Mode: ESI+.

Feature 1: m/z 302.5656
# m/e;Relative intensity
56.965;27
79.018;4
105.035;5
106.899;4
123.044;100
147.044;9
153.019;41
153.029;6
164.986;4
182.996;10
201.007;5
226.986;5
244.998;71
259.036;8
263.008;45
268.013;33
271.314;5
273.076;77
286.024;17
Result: Unassigned. RT = 740 s

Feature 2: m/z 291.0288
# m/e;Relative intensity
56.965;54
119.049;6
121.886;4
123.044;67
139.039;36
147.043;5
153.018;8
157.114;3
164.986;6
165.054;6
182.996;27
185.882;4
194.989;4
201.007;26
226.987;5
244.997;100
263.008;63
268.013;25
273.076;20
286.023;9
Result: Low-mass fragments fit 139.039 C7H7O3+, 123.044 C7H7O2+. RT = 741 s

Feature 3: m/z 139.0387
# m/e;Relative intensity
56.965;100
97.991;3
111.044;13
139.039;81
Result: Ion formula probably C7H7O3+. Much of the strong signal is not assigned to this ion. RT = 741 s

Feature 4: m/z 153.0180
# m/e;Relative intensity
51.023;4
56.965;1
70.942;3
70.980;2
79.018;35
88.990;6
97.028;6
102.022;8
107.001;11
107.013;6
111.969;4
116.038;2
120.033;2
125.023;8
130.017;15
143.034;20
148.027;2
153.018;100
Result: Gallic acid, O=C(O)c1cc(O)c(O)c(O)c1 or a close isomer (C7H6O5, [M+H-H2O]+). RT = 741 s

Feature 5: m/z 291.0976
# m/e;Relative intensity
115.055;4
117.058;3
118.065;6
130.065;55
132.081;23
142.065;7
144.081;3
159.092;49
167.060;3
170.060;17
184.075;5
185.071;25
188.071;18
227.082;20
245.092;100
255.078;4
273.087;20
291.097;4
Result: [M+H]+ of C14H14N2O5; best candidate, uncertain: Malonyltryptophan, O=C(O)CC(=O)NC(Cc1c[nH]c2ccccc12)C(=O)O. RT = 752 s.
Possible structures for C14H14N2O5 [M+H]+ (probability): Malonyltryptophan, O=C(O)CC(=O)NC(Cc1c[nH]c2ccccc12)C(=O)O: 0.67; none of these: 0.33
Peak assignments: 118.065 = C8H8N+; 130.065 = C9H8N+; 132.081 = C9H10N+; 142.065 = C10H8N+; 159.092 = C10H11N2+; 170.060 = C11H8NO+; 184.075 = C12H10NO+; 185.071 = C11H9N2O+; 188.071 = C11H10NO2+; 227.082 = C13H11N2O2+ (CH2O2 + H2O lost); 245.092 = C13H13N2O3+ (CH2O2 lost); 273.087 = C14H13N2O4+ (H2O lost); 291.097 = C14H15N2O5+ precursor

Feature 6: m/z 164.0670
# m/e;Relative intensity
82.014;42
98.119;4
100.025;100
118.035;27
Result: Reads as magnesium adduct ion (MgC6H10N3O+). A better scan would help confirm this. RT = 962 s

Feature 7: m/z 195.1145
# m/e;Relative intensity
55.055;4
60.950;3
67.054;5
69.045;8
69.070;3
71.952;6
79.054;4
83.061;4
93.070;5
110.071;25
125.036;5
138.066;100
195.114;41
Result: Ion formula probably C8H20O3P+. This spectrum alone may not be enough to confirm it. RT = 968 s

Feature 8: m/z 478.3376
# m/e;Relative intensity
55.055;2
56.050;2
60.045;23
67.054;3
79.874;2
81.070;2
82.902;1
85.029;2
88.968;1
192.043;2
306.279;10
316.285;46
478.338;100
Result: Ion formula probably C24H48NO8+. RT = 978 s.
Peak assignments: 55.055 = C4H7+; 56.050 = C3H6N+; 60.045 = C2H6NO+; 67.054 = C5H7+; 81.070 = C6H9+; 316.285 = C18H38NO3+; 478.338 = C24H48NO8+ precursor

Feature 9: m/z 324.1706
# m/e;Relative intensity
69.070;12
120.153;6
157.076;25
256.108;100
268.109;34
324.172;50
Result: Likely neoechinulin A, C=CC(C)(C)c1[nH]c2ccccc2c1C=C1NC(=O)C(C)NC1=O (C19H21N3O2, [M+H]+). Likely class: Carboxylic acids and derivatives. RT = 979 s.
Possible structures for C19H21N3O2 [M+H]+ (probability): neoechinulin A, C=CC(C)(C)c1[nH]c2ccccc2c1C=C1NC(=O)C(C)NC1=O: 0.90; none of these: 0.10
Peak assignments: 69.070 = C5H9+ (*C(C)(C)C=C); 157.076 = C10H9N2+; 256.108 = C14H14N3O2+ (*c1[nH]c2ccccc2c1C=C1NC(=O)C(C)NC1=O); 268.109 = C15H14N3O2+ (C4H8 lost); 324.172 = C19H22N3O2+ precursor

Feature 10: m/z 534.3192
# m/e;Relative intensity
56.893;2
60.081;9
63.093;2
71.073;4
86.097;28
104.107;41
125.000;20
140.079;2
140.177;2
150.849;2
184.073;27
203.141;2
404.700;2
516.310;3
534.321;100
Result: Tentatively the lipid PC 18:2 (C26H48NO8P, [M+H]+). RT = 1004 s.
Peak assignments: 60.081 = C3H10N+; 86.097 = C5H12N+; 104.107 = C5H14NO+; 125.000 = C2H6O4P+; 184.073 = C5H15NO4P+; 516.310 = C26H47NO7P+ (H2O lost); 534.321 = C26H49NO8P+ precursor

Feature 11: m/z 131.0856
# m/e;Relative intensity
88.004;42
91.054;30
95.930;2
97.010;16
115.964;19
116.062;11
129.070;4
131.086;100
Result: Ion formula probably C10H11+. RT = 1007 s

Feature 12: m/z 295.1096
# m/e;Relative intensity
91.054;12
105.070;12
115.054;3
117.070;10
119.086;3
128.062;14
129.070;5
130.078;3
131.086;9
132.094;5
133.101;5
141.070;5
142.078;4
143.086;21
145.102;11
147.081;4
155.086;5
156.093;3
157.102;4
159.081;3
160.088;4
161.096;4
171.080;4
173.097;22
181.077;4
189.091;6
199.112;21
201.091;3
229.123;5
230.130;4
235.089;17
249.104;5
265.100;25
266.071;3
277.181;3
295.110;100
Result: Ion formula probably C16H20ClO3+. RT = 1019 s.
Peak assignments: 91.054 = C7H7+; 105.070 = C8H9+; 115.054 = C9H7+; 117.070 = C9H9+; 119.086 = C9H11+; 128.062 = C10H8+•; 129.070 = C10H9+; 130.078 = C10H10+•; 131.086 = C10H11+; 132.094 = C10H12+•; 133.101 = C10H13+; 141.070 = C11H9+; 142.078 = C11H10+•; 143.086 = C11H11+; 145.102 = C11H13+; 147.081 = C10H11O+; 155.086 = C12H11+; 156.093 = C12H12+•; 157.102 = C12H13+; 159.081 = C11H11O+; 160.088 = C11H12O+•; 161.096 = C11H13O+; 171.080 = C12H11O+; 173.097 = C12H13O+; 181.077 = C11H14Cl+; 189.091 = C12H13O2+; 199.112 = C14H15O+ (C2H5ClO2 lost); 201.091 = C13H13O2+ (C3H7ClO lost); 229.123 = C15H17O2+ (CH3ClO lost); 230.130 = C15H18O2+•; 235.089 = C14H16ClO+ (C2H4O2 lost); 249.104 = C15H18ClO+ (CH2O2 lost); 265.100 = C15H18ClO2+ (CH2O lost); 266.071 = C14H15ClO3+•; 295.110 = C16H20ClO3+ precursor

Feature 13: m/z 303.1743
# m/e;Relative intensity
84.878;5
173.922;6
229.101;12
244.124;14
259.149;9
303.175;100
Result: Composition C22H23O+; not identified further. A better scan would help confirm this. RT = 1031 s

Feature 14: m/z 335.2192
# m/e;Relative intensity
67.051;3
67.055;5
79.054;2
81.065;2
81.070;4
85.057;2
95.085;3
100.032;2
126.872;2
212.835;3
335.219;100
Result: Likely formula C18H32O4 ([M+Na]+, ion C18H32NaO4+). A better scan would help confirm this. RT = 1036 s.
Peak assignments: 67.055 = C5H7+; 79.054 = C6H7+; 81.070 = C6H9+; 95.085 = C7H11+; 335.219 = C18H32NaO4+ precursor

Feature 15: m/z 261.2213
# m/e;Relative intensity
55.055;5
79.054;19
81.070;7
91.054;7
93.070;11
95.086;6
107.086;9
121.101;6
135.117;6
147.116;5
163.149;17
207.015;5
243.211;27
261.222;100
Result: Composition C18H29O+; not identified further. A better scan would help confirm this. RT = 1041 s.
Peak assignments: 55.055 = C4H7+; 79.054 = C6H7+; 81.070 = C6H9+; 91.054 = C7H7+; 93.070 = C7H9+; 95.086 = C7H11+; 107.086 = C8H11+; 121.101 = C9H13+; 135.117 = C10H15+; 147.116 = C11H15+; 163.149 = C12H19+ (C6H10O lost); 243.211 = C18H27+ (H2O lost); 261.222 = C18H29O+ precursor

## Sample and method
Sample origin: Camellia sinensis
Instrument: Thermo Q-Exactive Focus
Preparation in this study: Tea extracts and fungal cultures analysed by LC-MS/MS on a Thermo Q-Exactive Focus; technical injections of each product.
Time: 8 years storage
Factory: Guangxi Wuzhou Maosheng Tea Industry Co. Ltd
Treatment: Liubao tea
Material: dark tea leaves
Study: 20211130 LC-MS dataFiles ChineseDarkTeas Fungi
